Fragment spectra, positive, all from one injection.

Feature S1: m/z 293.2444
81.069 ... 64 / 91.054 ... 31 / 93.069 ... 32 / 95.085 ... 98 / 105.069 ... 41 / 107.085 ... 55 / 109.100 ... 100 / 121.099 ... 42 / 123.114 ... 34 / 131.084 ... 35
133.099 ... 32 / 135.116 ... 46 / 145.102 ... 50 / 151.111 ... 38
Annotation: Ion C19H33O2+, likely [M+H]+ of C19H32O2; structure open. Class: Fatty Acyls. Confidence 0.90. Retention time: 441 s.
Peak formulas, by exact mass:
m/z 151.111 C10H15O+
m/z 145.102 C11H13+
m/z 135.116 C10H15+
m/z 133.099 C10H13+
m/z 131.084 C10H11+
m/z 121.099 C9H13+
m/z 109.100 C8H13+
m/z 107.085 C8H11+
m/z 105.069 C8H9+
m/z 95.085 C7H11+
m/z 93.069 C7H9+
m/z 91.054 C7H7+
m/z 81.069 C6H9+

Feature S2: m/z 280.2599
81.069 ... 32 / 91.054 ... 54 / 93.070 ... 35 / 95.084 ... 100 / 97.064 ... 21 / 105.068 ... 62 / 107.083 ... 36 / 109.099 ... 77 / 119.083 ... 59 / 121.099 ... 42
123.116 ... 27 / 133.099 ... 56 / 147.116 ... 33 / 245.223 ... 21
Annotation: A weak lead: FA 18:2 amide, C18H33NO, [M+H]+. Confidence 0.65. Retention time: 445 s.
Peak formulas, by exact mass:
m/z 245.223 C18H29+
m/z 147.116 C11H15+
m/z 133.099 C10H13+
m/z 123.116 C9H15+
m/z 109.099 C8H13+
m/z 107.083 C8H11+
m/z 105.068 C8H9+
m/z 97.064 C6H9O+
m/z 95.084 C7H11+
m/z 93.070 C7H9+
m/z 91.054 C7H7+
m/z 81.069 C6H9+

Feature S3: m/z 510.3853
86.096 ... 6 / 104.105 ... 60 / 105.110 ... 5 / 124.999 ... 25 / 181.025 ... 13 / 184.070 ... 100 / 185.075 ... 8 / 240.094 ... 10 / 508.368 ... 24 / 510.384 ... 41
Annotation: Composition C26H57NO6P+; not identified further. Retention time: 447 s.

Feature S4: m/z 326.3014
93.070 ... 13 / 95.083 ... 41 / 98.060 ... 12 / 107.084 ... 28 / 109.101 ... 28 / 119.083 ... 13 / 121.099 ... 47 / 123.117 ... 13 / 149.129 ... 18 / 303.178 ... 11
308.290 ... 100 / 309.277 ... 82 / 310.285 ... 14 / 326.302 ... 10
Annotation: Ion formula probably C20H40NO2+. Retention time: 454 s.

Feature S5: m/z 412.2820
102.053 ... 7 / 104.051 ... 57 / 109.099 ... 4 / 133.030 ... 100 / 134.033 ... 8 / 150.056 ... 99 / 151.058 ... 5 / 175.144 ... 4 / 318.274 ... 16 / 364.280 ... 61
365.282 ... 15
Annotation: A weak lead: FA 18:2 amide of methionine, C23H41NO3S, [M+H]+. Confidence 0.60. Retention time: 458 s.
Peak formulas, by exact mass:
m/z 150.056 C8H8NO2+
m/z 133.030 C8H5O2+
m/z 104.051 C4H10NS+
m/z 102.053 C4H8NO2+

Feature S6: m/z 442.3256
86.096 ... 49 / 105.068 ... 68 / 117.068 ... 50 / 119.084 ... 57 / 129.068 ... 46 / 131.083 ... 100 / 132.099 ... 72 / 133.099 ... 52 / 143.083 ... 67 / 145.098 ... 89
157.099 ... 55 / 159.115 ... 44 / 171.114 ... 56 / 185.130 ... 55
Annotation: A weak lead: FA 22:6 amide of leucine, C28H43NO3, [M+H]+. Much of the strong signal is not assigned to this ion. Retention time: 471 s.

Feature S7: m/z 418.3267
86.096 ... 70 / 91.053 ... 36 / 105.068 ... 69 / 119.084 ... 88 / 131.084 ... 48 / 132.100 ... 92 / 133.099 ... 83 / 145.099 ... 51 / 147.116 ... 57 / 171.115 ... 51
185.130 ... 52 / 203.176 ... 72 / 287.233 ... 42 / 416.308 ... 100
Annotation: Probably FA 20:4 amide of leucine, C26H43NO3, as [M+H]+. Confidence 0.76. Retention time: 476 s.
Peak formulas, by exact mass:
m/z 287.233 C20H31O+
m/z 185.130 C14H17+
m/z 171.115 C13H15+
m/z 147.116 C11H15+
m/z 145.099 C11H13+
m/z 133.099 C10H13+
m/z 132.100 C6H14NO2+
m/z 131.084 C10H11+
m/z 119.084 C9H11+
m/z 105.068 C8H9+
m/z 91.053 C7H7+
m/z 86.096 C5H12N+

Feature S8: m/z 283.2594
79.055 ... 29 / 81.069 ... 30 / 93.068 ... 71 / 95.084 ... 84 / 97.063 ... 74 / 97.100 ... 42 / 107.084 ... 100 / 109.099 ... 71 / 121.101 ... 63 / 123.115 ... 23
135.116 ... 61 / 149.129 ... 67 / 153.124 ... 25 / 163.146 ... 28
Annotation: Ion C18H35O2+, likely [M+H]+ of C18H34O2; structure open. Class: Fatty Acyls. Confidence 0.86. Retention time: 501 s.
Peak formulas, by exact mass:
m/z 135.116 C10H15+
m/z 123.115 C9H15+
m/z 121.101 C9H13+
m/z 107.084 C8H11+
m/z 97.100 C7H13+
m/z 97.063 C6H9O+
m/z 95.084 C7H11+
m/z 81.069 C6H9+
m/z 79.055 C6H7+

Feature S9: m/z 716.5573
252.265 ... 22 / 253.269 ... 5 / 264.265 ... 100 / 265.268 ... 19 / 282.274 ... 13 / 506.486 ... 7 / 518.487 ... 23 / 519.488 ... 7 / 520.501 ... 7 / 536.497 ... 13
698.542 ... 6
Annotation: Probably HexCer 34:1;O3, C40H77NO9, as [M+H]+. Much of the strong signal is not assigned to this ion. Retention time: 569 s.

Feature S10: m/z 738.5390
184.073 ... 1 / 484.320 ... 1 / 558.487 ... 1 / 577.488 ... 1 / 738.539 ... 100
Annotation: A weak lead: PC O-34:5, C42H76NO7P, [M+H]+. This scan alone may not settle the call. Confidence 0.69. Retention time: 571 s.
Peak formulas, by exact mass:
m/z 738.539 C42H77NO7P+ precursor
m/z 558.487 C36H64NO3+
m/z 484.320 C26H47NO5P+
m/z 184.073 C5H15NO4P+

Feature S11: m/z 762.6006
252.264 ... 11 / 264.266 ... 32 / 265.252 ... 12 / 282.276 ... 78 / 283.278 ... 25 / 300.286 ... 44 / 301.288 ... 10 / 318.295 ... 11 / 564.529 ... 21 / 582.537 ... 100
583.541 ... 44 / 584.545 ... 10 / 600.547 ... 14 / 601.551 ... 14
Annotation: Ion formula probably C42H84NO10+. This scan alone may not settle the call. Confidence 0.52. Retention time: 584 s.
Peak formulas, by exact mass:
m/z 601.551 C40H73O3+
m/z 564.529 C36H70NO3+
m/z 300.286 C18H38NO2+
m/z 282.276 C18H36NO+
m/z 265.252 C18H33O+
m/z 264.266 C18H34N+

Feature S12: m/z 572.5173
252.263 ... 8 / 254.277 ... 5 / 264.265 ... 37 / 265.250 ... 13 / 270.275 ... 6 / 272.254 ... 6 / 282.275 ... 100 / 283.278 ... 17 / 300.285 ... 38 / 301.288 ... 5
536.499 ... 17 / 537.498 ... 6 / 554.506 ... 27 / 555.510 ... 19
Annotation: Composition C34H70NO5+; not identified further. Much of the strong signal is not assigned to this ion. Retention time: 589 s.

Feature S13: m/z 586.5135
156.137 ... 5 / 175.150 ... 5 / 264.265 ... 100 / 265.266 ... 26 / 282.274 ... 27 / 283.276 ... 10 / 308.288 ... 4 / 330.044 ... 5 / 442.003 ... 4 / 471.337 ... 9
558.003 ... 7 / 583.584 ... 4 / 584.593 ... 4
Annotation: Ion formula probably C38H68NO3+. This scan alone may not settle the call. Much of the strong signal is not assigned to this ion. Retention time: 602 s.

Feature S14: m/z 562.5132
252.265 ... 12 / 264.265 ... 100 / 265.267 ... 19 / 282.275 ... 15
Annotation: Composition C36H68NO3+; not identified further. Much of the strong signal is not assigned to this ion. Retention time: 607 s.

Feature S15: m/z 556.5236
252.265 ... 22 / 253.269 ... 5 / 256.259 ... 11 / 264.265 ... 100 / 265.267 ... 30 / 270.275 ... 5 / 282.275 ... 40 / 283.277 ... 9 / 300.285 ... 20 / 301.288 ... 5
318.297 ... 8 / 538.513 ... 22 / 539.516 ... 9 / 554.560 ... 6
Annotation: Composition C34H70NO4+; not identified further. Much of the strong signal is not assigned to this ion. Retention time: 608 s.

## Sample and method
Source: Mus musculus
Instrument: impact
Study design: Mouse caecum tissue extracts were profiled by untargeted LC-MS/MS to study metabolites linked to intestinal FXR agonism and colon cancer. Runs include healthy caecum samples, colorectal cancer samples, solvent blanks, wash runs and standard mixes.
Extract: methanol-water (1:1)
Health: healthy
Method: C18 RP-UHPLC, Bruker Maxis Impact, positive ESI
Material: caecum tissue
Dataset: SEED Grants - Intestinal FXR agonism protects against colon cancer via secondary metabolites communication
Tags: SEED Grants, Mouse, GNPS, Metabolomics
